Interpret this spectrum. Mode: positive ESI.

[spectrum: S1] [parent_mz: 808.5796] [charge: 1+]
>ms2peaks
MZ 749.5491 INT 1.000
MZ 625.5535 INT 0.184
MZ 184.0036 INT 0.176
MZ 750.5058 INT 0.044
Ion formula probably C44H84NNaO8P+. A better scan would help confirm this. It comes off at 43.3 min.

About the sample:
Source: Homo sapiens
Instrument: LTQ Orbitrap Velos
Preparation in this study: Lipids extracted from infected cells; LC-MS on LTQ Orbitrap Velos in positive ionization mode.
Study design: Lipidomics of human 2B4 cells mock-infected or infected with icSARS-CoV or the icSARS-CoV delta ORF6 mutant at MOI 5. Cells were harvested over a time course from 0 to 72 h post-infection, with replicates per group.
Dose: MOI 5
Material: cells
Treatment: icSARS-CoV infection
Time: 36 h post-infection
Strain: 2B4
Method: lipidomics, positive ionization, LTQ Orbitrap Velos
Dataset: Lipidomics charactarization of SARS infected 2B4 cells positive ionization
Keywords: proteomics
